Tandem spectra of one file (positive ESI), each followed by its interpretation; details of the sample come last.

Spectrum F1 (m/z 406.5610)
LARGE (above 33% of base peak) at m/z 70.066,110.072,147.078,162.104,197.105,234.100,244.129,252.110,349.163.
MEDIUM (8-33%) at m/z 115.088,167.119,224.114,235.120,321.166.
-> Small ions: 115.088 C5H11N2O+, 70.066 C4H8N+. Possible markers: 70.066 (proline immonium). Formula: undetermined. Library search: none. Observed at 1.5 min.

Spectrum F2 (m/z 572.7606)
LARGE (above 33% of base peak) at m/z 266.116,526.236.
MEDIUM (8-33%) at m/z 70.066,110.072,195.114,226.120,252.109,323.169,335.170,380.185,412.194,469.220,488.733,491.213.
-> Small ions: 70.066 C4H8N+. Possible markers: 70.066 (proline immonium). Formula: undetermined. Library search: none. Observed at 1.9 min.

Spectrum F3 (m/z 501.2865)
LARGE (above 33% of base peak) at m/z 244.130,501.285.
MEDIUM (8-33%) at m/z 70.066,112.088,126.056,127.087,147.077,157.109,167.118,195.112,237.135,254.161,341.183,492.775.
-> Small ions: 70.066 C4H8N+. Possible markers: 70.066 (proline immonium). Formula: undetermined. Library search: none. Observed at 1.0 min.

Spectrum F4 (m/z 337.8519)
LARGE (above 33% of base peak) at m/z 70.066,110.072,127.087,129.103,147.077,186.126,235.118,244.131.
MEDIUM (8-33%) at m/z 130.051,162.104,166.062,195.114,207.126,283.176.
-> Small ions: 70.066 C4H8N+. Possible markers: 70.066 (proline immonium). Formula: undetermined. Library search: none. Observed at 1.1 min.

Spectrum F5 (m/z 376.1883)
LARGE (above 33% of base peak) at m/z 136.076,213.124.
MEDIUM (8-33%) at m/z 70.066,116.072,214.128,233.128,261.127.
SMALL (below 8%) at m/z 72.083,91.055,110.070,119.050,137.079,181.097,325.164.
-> Likely Tyr-Pro-Pro, NC(Cc1ccc(O)cc1)C(=O)N1CCCC1C(=O)N1CCCC1C(=O)O or a close isomer (C19H25N3O5, [M+H]+). (p = 0.76). Observed at 1.4 min.
Candidates for C19H25N3O5 [M+H]+, with the chance of each: Tyr-Pro-Pro, NC(Cc1ccc(O)cc1)C(=O)N1CCCC1C(=O)N1CCCC1C(=O)O: 0.76; other: 0.24

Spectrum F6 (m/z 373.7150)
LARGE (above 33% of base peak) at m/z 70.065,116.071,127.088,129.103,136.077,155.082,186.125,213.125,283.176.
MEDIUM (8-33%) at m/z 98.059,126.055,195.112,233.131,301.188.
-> Small ions: 116.071 C5H10NO2+, 70.065 C4H8N+. Possible markers: 70.065 (proline immonium). Formula: undetermined. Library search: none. Observed at 2.0 min.

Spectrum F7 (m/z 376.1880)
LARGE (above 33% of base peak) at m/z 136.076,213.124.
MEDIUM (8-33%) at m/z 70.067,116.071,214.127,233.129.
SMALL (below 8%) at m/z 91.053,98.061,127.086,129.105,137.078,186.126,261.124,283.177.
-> Main product ions: 213.124 C10H17N2O3+, 136.076 C8H10NO+, 116.071 C5H10NO2+, 70.067 C4H8N+. Likely Tyr-Pro-Pro, NC(Cc1ccc(O)cc1)C(=O)N1CCCC1C(=O)N1CCCC1C(=O)O or a close isomer (C19H25N3O5, [M+H]+). (p = 0.73). Observed at 1.9 min.
Candidates for C19H25N3O5 [M+H]+, with the chance of each: Tyr-Pro-Pro, NC(Cc1ccc(O)cc1)C(=O)N1CCCC1C(=O)N1CCCC1C(=O)O: 0.73; other: 0.27

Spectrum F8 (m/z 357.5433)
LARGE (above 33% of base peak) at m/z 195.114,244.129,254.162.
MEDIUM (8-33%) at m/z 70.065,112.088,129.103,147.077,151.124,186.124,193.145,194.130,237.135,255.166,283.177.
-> Small ions: 151.124 C9H15N2+, 70.065 C4H8N+. Possible markers: 70.065 (proline immonium). Formula: undetermined. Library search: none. Observed at 1.9 min.

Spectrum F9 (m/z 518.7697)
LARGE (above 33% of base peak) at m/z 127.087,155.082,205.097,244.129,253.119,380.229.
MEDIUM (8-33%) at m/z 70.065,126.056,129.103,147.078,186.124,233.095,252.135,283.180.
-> Small ions: 70.065 C4H8N+. Possible markers: 70.065 (proline immonium). Formula: undetermined. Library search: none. Observed at 1.4 min.

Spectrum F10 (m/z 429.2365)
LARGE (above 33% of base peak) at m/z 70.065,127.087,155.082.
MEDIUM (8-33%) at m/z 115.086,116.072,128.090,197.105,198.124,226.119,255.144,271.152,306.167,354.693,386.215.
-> Small ions: 116.072 C5H10NO2+, 115.086 C5H11N2O+, 70.065 C4H8N+. Possible markers: 70.065 (proline immonium). Formula: undetermined. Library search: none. Observed at 1.1 min.

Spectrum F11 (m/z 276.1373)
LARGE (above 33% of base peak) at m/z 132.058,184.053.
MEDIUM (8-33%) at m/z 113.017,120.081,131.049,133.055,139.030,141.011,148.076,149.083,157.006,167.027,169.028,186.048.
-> Reads as calcium adduct ion (CaC10H24N2O4+). (p = 0.52). Observed at 1.3 min.

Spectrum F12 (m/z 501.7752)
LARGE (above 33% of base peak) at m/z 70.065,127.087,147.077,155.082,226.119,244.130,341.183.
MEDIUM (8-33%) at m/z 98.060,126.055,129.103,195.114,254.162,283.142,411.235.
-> Small ions: 70.065 C4H8N+. Possible markers: 70.065 (proline immonium). Formula: undetermined. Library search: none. Observed at 1.1 min.

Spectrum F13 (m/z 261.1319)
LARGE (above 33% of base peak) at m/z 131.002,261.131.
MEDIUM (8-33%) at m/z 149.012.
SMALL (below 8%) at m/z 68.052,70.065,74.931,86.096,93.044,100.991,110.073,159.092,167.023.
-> Small ions: 86.096 C5H12N+, 70.065 C4H8N+. Possible markers: 86.096 (leucine or isoleucine immonium). Formula: undetermined. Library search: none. Observed at 1.9 min.

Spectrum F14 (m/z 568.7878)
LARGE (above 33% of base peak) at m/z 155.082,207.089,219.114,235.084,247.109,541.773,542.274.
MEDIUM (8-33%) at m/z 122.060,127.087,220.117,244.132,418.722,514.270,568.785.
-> Formula: undetermined. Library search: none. Observed at 2.1 min.

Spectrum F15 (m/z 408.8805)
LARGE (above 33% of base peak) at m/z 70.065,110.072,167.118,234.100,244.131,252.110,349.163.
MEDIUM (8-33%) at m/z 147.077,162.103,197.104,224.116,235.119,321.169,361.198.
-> Small ions: 70.065 C4H8N+. Possible markers: 70.065 (proline immonium). Formula: undetermined. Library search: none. Observed at 1.4 min.

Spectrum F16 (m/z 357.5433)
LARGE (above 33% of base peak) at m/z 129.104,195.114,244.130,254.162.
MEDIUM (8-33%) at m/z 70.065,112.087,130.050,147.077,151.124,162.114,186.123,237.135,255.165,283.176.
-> Small ions: 130.050 C5H8NO3+, 129.104 C6H13N2O+, 70.065 C4H8N+. Possible markers: 70.065 (proline immonium). Formula: undetermined. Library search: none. Observed at 1.8 min.

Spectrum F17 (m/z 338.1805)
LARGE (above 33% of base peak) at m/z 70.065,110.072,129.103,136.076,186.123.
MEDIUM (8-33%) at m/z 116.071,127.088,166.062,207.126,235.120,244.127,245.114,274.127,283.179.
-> Small ions: 116.071 C5H10NO2+, 70.065 C4H8N+. Possible markers: 70.065 (proline immonium). Formula: undetermined. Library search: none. Observed at 1.6 min.

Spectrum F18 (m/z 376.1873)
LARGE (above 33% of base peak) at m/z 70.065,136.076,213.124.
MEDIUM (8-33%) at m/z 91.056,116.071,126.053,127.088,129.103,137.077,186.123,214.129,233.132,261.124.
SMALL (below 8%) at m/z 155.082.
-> Fragment formulas: 213.124 C10H17N2O3+, 136.076 C8H10NO+, 70.065 C4H8N+. Likely Tyr-Pro-Pro, NC(Cc1ccc(O)cc1)C(=O)N1CCCC1C(=O)N1CCCC1C(=O)O or a close isomer (C19H25N3O5, [M+H]+). Likely class: Polypeptides. (p = 0.73). Observed at 1.9 min.
Candidates for C19H25N3O5 [M+H]+, with the chance of each: Tyr-Pro-Pro, NC(Cc1ccc(O)cc1)C(=O)N1CCCC1C(=O)N1CCCC1C(=O)O: 0.73; other: 0.27

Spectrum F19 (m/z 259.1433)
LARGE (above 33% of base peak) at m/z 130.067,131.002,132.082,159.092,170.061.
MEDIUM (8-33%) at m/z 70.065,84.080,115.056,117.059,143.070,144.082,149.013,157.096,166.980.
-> Small ions: 132.082 C9H10N+, 84.080 C5H10N+, 70.065 C4H8N+. Possible markers: 84.080 (lysine or pipecolate immonium), 70.065 (proline immonium). Formula candidates: C15H19N2O2+ (score 0.32, explains 68%). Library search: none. Observed at 1.7 min.

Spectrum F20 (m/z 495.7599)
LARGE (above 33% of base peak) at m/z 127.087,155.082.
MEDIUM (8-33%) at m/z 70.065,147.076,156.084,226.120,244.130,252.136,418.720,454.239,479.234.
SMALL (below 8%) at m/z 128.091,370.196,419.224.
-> Small ions: 147.076 C5H11N2O3+, 70.065 C4H8N+. Possible markers: 70.065 (proline immonium). Formula: undetermined. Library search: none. Observed at 1.3 min.

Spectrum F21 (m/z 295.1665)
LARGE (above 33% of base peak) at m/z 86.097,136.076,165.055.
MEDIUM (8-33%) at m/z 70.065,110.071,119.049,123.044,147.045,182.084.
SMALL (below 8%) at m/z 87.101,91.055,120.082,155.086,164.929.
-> Tentatively H-Leu-Tyr-OH, CC(C)CC(N)C(=O)NC(Cc1ccc(O)cc1)C(=O)O or a related isomer (C15H22N2O4, [M+H]+). (p = 0.57). Observed at 2.0 min.
Candidates for C15H22N2O4 [M+H]+, with the chance of each: H-Leu-Tyr-OH, CC(C)CC(N)C(=O)NC(Cc1ccc(O)cc1)C(=O)O: 0.57; Ile-Tyr, CCC(C)C(N)C(=O)NC(Cc1ccc(O)cc1)C(=O)O: 0.09; other: 0.34

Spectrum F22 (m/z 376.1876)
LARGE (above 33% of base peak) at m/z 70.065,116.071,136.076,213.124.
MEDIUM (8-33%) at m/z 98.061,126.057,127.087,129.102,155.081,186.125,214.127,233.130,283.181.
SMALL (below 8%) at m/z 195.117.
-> Likely Tyr-Pro-Pro, NC(Cc1ccc(O)cc1)C(=O)N1CCCC1C(=O)N1CCCC1C(=O)O or a close isomer (C19H25N3O5, [M+H]+). Likely class: Polypeptides. (p = 0.71). Observed at 2.0 min.
Candidates for C19H25N3O5 [M+H]+, with the chance of each: Tyr-Pro-Pro, NC(Cc1ccc(O)cc1)C(=O)N1CCCC1C(=O)N1CCCC1C(=O)O: 0.71; other: 0.29

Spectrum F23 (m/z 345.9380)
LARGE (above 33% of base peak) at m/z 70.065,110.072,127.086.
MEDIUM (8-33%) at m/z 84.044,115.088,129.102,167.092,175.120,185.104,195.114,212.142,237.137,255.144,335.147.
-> Small ions: 115.088 C5H11N2O+, 70.065 C4H8N+. Possible markers: 70.065 (proline immonium). Formula: undetermined. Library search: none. Observed at 2.1 min.

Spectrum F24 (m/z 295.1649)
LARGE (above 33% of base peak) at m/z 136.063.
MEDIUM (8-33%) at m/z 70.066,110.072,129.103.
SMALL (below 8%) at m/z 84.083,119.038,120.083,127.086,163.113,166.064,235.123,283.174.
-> Small ions: 70.066 C4H8N+. Formula candidates: C15H23N2O4+ (score 0.55, explains 88%). If right, neutral C15H22N2O4, [M+H]+. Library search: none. Observed at 1.7 min.

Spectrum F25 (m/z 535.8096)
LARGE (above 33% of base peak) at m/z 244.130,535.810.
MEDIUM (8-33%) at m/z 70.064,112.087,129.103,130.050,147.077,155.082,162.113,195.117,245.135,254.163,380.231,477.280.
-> Small ions: 70.064 C4H8N+. Formula: undetermined. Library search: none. Observed at 1.9 min.

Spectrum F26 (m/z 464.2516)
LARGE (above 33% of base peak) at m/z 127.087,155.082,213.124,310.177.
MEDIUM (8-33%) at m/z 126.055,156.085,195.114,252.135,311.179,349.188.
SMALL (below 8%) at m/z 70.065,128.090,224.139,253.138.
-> Likely NCC(=O)N1CCCC1C(=O)N1CCCC1C(=O)N1CCCC1C(=O)N1CCCC1C(=O)O or a close isomer (C22H33N5O6, [M+H]+). (p = 0.73). Observed at 1.2 min.
Candidates for C22H33N5O6 [M+H]+, with the chance of each: NCC(=O)N1CCCC1C(=O)N1CCCC1C(=O)N1CCCC1C(=O)N1CCCC1C(=O)O: 0.73; other: 0.27

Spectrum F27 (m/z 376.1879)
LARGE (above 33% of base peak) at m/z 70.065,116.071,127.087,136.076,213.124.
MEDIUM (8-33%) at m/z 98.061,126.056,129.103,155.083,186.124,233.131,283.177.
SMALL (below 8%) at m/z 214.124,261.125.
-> Likely Tyr-Pro-Pro, NC(Cc1ccc(O)cc1)C(=O)N1CCCC1C(=O)N1CCCC1C(=O)O or a close isomer (C19H25N3O5, [M+H]+). (p = 0.78). Observed at 2.0 min.
Candidates for C19H25N3O5 [M+H]+, with the chance of each: Tyr-Pro-Pro, NC(Cc1ccc(O)cc1)C(=O)N1CCCC1C(=O)N1CCCC1C(=O)O: 0.78; other: 0.22

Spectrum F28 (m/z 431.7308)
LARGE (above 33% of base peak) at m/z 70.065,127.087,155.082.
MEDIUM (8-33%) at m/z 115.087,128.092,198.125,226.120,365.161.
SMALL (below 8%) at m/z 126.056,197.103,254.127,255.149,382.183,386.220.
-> Small ions: 115.087 C5H11N2O+, 70.065 C4H8N+. Possible markers: 70.065 (proline immonium). Formula: undetermined. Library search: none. Observed at 1.1 min.

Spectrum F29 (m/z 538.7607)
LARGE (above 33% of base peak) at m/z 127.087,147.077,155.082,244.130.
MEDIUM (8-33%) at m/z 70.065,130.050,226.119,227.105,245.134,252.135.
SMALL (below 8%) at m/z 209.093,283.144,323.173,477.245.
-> Small ions: 130.050 C5H8NO3+, 70.065 C4H8N+. Possible markers: 70.065 (proline immonium). Formula: undetermined. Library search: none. Observed at 1.1 min.

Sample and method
Species: Homo sapiens
MS platform: maXis
Material: saliva
Extract: methanol
Treatment: after tooth brushing
Time: time point 9
Method: Vials
Title: SEED - Saliva Metabolomics
